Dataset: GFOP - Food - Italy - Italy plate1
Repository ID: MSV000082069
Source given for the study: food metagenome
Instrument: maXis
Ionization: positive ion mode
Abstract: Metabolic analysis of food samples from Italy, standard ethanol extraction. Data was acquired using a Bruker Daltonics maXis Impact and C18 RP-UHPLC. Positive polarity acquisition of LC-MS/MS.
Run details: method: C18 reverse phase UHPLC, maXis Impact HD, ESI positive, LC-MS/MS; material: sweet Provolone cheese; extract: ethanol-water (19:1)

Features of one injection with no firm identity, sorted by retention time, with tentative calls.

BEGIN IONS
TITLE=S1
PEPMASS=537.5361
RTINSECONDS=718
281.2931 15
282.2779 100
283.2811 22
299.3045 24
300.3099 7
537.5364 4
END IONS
[M+H]+ of C34H68N2O2; a weak lead is N-[2-(hexadecanoylamino)ethyl]hexadecanamide, CCCCCCCCCCCCCCCC(=O)NCCNC(=O)CCCCCCCCCCCCCCC or something close to it. Class: Fatty Acyls.
Annotated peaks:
  537.5364: C34H69N2O2+ precursor
  299.3045: C18H39N2O+
  282.2779: C18H36NO+
  281.2931: C18H37N2+
Structure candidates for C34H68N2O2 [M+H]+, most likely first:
  0.68 N-[2-(hexadecanoylamino)ethyl]hexadecanamide, CCCCCCCCCCCCCCCC(=O)NCCNC(=O)CCCCCCCCCCCCCCC
  0.32 none of these

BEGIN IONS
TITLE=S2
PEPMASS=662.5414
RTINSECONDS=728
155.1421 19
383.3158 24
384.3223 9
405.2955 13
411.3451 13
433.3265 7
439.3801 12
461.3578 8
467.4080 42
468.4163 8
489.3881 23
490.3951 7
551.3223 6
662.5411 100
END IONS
Candidate ion formulas, none certain: C40H72NO6+ (score 0.10, explains 95%).

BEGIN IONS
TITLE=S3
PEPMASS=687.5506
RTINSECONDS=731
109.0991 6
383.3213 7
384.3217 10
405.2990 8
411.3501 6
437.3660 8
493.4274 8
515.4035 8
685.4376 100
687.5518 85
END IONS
Composition C41H76NaO6+; not identified further. This scan alone may not settle the call.

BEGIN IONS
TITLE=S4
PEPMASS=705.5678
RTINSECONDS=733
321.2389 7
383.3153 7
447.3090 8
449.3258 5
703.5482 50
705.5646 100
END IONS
Best ion formula, uncertain: C41H78NaO7+. Another ion of the same compound would help confirm this.

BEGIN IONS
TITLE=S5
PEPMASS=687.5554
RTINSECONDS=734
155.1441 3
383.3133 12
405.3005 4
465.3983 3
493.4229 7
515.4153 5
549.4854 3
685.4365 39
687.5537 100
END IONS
Composition C41H76NaO6+; not identified further.

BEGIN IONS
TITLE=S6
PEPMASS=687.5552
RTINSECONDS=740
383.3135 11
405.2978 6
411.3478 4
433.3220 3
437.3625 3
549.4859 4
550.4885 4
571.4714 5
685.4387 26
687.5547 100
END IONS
Best ion formula, uncertain: C41H76NaO6+. This scan alone may not settle the call.

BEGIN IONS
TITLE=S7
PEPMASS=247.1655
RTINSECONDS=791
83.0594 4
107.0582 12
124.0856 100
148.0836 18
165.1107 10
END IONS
Best ion formula, uncertain: C12H19N6+.
Annotated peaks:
  165.1107: C8H13N4+ loss of C4H6N2
  124.0856: C6H10N3+ loss of C6H9N3
  107.0582: C6H7N2+ loss of C6H12N4
  83.0594: C4H7N2+ loss of C8H12N4

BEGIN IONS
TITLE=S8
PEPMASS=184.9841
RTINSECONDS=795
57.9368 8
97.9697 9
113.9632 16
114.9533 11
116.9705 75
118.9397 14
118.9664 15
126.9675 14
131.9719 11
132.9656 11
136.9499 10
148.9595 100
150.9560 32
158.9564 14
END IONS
Reads as inorganic or metal-containing ion.
